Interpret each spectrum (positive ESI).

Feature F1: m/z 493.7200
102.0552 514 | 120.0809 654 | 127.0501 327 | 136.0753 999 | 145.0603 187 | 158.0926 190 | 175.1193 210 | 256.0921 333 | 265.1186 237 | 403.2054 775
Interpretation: Low-mass fragments fit 158.0926 C6H12N3O2+, 145.0603 C5H9N2O3+, 127.0501 C5H7N2O2+, 102.0552 C4H8NO2+. No confident formula. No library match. Observed at 149 s.

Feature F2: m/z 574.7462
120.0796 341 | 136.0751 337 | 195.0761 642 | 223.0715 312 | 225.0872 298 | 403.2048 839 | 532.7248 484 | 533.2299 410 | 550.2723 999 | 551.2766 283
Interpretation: No confident formula. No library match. Observed at 150 s.

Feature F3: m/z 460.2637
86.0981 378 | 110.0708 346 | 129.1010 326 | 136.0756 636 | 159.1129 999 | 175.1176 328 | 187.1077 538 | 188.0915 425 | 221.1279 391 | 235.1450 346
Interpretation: Low-mass fragments fit 159.1129 C7H15N2O2+, 136.0756 C8H10NO+, 110.0708 C5H8N3+. No confident formula. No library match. Observed at 150 s.

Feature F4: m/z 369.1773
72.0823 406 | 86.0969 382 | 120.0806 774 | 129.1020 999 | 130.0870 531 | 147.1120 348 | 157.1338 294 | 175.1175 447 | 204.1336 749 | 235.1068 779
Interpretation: Low-mass fragments fit 157.1338 C8H17N2O+, 86.0969 C5H12N+. No confident formula. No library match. Observed at 154 s.

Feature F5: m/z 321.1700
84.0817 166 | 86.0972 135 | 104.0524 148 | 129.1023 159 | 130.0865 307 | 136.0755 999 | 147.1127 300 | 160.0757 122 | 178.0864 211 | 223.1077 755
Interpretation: Low-mass fragments fit 147.1127 C6H15N2O2+, 136.0755 C8H10NO+, 130.0865 C6H12NO2+. No confident formula. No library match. Observed at 154 s.

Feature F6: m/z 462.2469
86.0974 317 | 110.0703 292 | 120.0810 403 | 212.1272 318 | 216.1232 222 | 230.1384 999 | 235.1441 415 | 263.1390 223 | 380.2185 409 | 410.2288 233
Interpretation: No confident formula. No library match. Observed at 155 s.

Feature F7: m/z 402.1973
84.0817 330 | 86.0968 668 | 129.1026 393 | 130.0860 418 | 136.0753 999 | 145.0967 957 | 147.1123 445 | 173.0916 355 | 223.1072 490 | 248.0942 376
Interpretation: Low-mass fragments fit 173.0916 C7H13N2O3+, 147.1123 C6H15N2O2+, 145.0967 C6H13N2O2+, 130.0860 C6H12NO2+, 86.0968 C5H12N+. No confident formula. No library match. Observed at 156 s.

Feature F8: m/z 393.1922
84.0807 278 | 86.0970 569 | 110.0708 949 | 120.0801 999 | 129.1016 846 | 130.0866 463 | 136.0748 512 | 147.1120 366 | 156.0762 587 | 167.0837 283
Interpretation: Low-mass fragments fit 156.0762 C6H10N3O2+, 147.1120 C6H15N2O2+, 130.0866 C6H12NO2+, 110.0708 C5H8N3+, 86.0970 C5H12N+, 84.0807 C5H10N+. No confident formula. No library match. Observed at 157 s.

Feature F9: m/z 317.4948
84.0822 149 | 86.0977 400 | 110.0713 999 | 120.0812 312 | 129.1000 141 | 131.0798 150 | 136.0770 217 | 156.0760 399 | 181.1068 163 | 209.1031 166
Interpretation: Low-mass fragments fit 110.0713 C5H8N3+. No confident formula. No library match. Observed at 158 s.

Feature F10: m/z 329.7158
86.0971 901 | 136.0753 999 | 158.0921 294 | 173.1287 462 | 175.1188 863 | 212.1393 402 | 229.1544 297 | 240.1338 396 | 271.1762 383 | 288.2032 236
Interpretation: No confident formula. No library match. Observed at 159 s.

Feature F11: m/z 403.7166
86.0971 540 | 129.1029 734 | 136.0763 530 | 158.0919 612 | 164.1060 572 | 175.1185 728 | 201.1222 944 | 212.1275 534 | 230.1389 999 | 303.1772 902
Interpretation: Low-mass fragments fit 158.0919 C6H12N3O2+, 136.0763 C8H10NO+. No confident formula. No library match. Observed at 160 s.

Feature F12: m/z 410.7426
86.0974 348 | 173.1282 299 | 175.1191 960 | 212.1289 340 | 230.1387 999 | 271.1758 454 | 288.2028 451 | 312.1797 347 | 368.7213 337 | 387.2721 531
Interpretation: Low-mass fragments fit 173.1282 C8H17N2O2+. No confident formula. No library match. Observed at 161 s.

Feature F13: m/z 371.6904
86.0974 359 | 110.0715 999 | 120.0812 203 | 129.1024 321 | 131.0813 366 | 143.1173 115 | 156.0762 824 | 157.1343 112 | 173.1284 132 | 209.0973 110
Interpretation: Low-mass fragments fit 156.0762 C6H10N3O2+, 131.0813 C5H11N2O2+, 110.0715 C5H8N3+. No confident formula. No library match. Observed at 163 s.

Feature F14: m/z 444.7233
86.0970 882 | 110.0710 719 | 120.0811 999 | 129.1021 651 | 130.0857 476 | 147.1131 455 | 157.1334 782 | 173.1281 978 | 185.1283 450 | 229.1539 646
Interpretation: Low-mass fragments fit 173.1281 C8H17N2O2+, 157.1334 C8H17N2O+, 147.1131 C6H15N2O2+, 110.0710 C5H8N3+, 86.0970 C5H12N+. No confident formula. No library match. Observed at 163 s.

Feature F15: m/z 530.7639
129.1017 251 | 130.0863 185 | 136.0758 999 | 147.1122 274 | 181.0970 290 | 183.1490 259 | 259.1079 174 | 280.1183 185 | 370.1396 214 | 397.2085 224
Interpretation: Low-mass fragments fit 147.1122 C6H15N2O2+, 136.0758 C8H10NO+, 130.0863 C6H12NO2+. No confident formula. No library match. Observed at 164 s.

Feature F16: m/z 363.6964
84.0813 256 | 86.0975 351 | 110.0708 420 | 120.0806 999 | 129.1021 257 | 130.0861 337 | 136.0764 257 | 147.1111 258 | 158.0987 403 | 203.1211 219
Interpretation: Low-mass fragments fit 130.0861 C6H12NO2+, 110.0708 C5H8N3+, 84.0813 C5H10N+. No confident formula. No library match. Observed at 165 s.

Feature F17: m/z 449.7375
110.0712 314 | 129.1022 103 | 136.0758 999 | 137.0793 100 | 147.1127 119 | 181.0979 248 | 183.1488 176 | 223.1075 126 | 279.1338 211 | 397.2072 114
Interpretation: Low-mass fragments fit 147.1127 C6H15N2O2+, 136.0758 C8H10NO+, 110.0712 C5H8N3+. No confident formula. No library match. Observed at 166 s.

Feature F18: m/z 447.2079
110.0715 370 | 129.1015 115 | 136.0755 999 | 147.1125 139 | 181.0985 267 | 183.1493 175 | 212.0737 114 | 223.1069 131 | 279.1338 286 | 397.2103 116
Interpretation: Low-mass fragments fit 147.1125 C6H15N2O2+, 136.0755 C8H10NO+. No confident formula. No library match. Observed at 166 s.

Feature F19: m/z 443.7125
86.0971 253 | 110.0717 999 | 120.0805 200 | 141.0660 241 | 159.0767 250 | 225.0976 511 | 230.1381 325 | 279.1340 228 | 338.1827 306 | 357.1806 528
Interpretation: Low-mass fragments fit 159.0767 C6H11N2O3+, 141.0660 C6H9N2O2+. No confident formula. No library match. Observed at 167 s.

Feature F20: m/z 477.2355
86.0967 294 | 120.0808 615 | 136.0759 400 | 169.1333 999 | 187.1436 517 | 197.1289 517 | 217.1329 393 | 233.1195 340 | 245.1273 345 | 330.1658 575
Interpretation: Low-mass fragments fit 169.1333 C9H17N2O+, 136.0759 C8H10NO+, 86.0967 C5H12N+. No confident formula. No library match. Observed at 171 s.

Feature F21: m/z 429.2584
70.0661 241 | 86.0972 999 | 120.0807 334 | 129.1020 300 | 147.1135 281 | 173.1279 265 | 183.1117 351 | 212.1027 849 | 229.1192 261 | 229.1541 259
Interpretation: No confident formula. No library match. Observed at 173 s.

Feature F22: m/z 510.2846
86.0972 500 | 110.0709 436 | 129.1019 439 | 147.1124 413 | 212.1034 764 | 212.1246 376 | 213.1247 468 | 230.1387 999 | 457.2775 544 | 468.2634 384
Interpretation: Low-mass fragments fit 147.1124 C6H15N2O2+, 110.0709 C5H8N3+. No confident formula. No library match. Observed at 173 s.

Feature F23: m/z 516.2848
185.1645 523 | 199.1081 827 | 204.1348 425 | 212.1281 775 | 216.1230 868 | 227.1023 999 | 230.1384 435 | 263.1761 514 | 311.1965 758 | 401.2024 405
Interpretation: No confident formula. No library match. Observed at 174 s.

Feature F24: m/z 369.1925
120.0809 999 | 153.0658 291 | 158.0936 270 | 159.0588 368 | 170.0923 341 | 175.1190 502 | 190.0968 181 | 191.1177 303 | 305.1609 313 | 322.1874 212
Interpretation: Low-mass fragments fit 170.0923 C7H12N3O2+, 153.0658 C7H9N2O2+. No confident formula. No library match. Observed at 177 s.

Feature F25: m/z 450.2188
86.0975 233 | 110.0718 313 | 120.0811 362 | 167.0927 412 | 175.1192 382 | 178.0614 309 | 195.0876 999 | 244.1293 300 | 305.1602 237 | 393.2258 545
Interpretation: Low-mass fragments fit 167.0927 C7H11N4O+. No confident formula. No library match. Observed at 178 s.

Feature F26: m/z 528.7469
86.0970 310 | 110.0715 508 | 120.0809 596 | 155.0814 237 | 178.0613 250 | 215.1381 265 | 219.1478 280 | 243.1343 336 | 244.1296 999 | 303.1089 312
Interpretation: Low-mass fragments fit 155.0814 C7H11N2O2+, 86.0970 C5H12N+. No confident formula. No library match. Observed at 178 s.

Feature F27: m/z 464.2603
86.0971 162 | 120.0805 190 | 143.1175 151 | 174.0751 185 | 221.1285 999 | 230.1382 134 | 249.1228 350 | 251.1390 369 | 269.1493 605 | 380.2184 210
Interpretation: Low-mass fragments fit 143.1175 C7H15N2O+. No confident formula. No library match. Observed at 179 s.

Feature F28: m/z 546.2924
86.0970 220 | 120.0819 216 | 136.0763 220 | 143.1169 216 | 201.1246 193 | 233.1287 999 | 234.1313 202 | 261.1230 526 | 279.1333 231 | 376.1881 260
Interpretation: Tentative composition C27H40N5O7+. This spectrum alone may not be enough to confirm it. Observed at 180 s.
Peak assignments: 376.1881 C21H28O6+• | 279.1333 C14H19N2O4+ | 261.1230 C14H17N2O3+ | 233.1287 C13H17N2O2+ | 136.0763 C8H10NO+ | 86.0970 C5H12N+
Ranked candidates for C27H39N5O7 [M+H]+: 0.14 CC(C)C(NC(=O)C1CCCN1C(=O)C(CO)NC(=O)C1CCCN1C(=O)C(N)Cc1ccccc1)C(=O)O (in silico) | 0.86 not listed

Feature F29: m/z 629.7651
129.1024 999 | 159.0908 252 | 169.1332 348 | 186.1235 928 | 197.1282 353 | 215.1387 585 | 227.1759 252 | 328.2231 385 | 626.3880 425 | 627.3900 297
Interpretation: Low-mass fragments fit 169.1332 C9H17N2O+. No confident formula. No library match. Observed at 184 s.

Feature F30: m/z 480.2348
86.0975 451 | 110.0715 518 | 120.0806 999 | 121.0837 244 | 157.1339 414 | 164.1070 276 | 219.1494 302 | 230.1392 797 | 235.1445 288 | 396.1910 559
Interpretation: Ion C23H34N3O8+, likely [M+H]+ of C23H33N3O8; structure open. Class: Carboxylic acids and derivatives. A better scan would help confirm this. Observed at 186 s.
Peak assignments: 396.1910 C22H26N3O4+ (CH8O4 lost) | 235.1445 C13H19N2O2+ | 230.1392 C11H20NO4+ | 219.1494 C13H19N2O+ | 164.1070 C10H14NO+ | 157.1339 C8H17N2O+ | 110.0715 C5H8N3+
Ranked candidates for C23H33N3O8 [M+H]+: 0.12 CC(C)CC(NCC(=O)C(O)C(O)C(O)CO)C(=O)NC(Cc1c[nH]c2ccccc12)C(=O)O (in silico) | 0.04 CCC(C)C(NCC(=O)C(O)C(O)C(O)CO)C(=O)NC(Cc1c[nH]c2ccccc12)C(=O)O (in silico) | 0.84 not listed

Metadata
Source: Mus musculus
MS platform: impact
Preparation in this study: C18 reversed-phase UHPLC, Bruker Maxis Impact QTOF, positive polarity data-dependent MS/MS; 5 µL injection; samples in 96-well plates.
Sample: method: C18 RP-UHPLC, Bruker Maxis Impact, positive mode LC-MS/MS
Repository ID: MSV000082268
